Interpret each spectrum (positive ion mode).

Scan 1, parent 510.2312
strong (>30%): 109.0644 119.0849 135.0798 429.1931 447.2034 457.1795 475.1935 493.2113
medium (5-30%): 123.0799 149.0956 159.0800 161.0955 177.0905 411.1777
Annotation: Small ions: 149.0956 C10H13O+, 135.0798 C9H11O+, 123.0799 C8H11O+, 119.0849 C9H11+, 109.0644 C7H9O+. No formula scored well. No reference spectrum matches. Observed at 6.4 min.

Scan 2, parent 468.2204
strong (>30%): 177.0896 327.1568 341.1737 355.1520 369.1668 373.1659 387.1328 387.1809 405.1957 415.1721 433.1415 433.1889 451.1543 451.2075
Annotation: No formula scored well. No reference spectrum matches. Observed at 6.4 min.

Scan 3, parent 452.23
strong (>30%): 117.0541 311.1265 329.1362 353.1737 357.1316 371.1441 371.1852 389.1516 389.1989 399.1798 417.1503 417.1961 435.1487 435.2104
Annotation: Small ions: 117.0541 C5H9O3+. No formula scored well. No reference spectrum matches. Observed at 6.4 min.

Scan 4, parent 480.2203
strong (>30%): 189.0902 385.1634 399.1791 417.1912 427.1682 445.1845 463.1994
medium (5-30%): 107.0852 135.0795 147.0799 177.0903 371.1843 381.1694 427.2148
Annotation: Small ions: 107.0852 C8H11+. No formula scored well. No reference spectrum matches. Observed at 6.4 min.

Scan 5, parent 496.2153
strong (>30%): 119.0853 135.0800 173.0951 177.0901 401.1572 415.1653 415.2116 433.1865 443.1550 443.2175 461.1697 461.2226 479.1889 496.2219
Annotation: Small ions: 135.0800 C9H11O+, 119.0853 C9H11+. No formula scored well. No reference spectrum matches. Observed at 6.3 min.

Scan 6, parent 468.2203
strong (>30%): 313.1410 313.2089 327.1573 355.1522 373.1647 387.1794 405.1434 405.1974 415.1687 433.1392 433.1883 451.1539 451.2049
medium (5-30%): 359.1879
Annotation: No formula scored well. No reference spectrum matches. Observed at 6.3 min.

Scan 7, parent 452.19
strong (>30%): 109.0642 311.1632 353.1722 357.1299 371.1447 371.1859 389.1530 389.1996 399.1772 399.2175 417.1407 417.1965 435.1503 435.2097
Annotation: Small ions: 109.0642 C7H9O+. No formula scored well. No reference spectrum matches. Observed at 6.4 min.

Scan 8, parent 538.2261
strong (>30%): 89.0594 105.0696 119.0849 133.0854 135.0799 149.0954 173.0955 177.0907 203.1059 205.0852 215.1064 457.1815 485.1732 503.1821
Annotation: Small ions: 149.0954 C10H13O+, 135.0799 C9H11O+, 133.0854 C6H13O3+, 119.0849 C9H11+, 105.0696 C8H9+, 89.0594 C4H9O2+. No formula scored well. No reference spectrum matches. Observed at 6.3 min.

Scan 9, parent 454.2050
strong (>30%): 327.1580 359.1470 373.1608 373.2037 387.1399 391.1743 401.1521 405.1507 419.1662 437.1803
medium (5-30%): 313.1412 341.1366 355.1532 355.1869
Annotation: No formula scored well. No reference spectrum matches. Observed at 6.3 min.

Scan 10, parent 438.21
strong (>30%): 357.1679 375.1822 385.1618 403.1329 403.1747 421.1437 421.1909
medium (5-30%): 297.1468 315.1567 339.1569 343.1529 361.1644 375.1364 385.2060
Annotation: No formula scored well. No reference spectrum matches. Observed at 6.3 min.

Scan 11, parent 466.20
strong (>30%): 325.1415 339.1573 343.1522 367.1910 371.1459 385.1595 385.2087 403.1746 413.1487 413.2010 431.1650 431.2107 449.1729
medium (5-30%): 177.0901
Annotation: No formula scored well. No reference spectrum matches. Observed at 6.3 min.

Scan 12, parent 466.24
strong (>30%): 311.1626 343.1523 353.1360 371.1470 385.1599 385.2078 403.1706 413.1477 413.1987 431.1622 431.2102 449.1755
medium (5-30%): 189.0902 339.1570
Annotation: No formula scored well. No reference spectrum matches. Observed at 6.3 min.

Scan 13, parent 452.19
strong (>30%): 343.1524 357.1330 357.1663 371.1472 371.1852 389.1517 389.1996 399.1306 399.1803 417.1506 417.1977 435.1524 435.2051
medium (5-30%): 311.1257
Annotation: No formula scored well. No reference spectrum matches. Observed at 6.3 min.

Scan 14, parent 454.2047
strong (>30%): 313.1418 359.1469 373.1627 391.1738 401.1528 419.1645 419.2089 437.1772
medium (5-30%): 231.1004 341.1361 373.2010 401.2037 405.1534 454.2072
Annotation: No formula scored well. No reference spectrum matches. Observed at 6.4 min.

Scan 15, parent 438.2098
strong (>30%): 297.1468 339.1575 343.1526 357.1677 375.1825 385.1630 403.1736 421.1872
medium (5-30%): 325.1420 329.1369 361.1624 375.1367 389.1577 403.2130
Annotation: No formula scored well. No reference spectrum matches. Observed at 6.4 min.

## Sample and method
Source given for the study: environmental samples
MS platform: Q Exactive
Study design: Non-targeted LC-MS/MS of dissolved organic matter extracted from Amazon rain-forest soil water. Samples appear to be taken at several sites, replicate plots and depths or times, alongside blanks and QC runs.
Extract: solid phase extraction (PPL), methanol
Method: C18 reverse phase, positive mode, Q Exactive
Material: soil dissolved organic matter
Setting: Amazon rain-forest soil
Study: Soil DOM
Tags: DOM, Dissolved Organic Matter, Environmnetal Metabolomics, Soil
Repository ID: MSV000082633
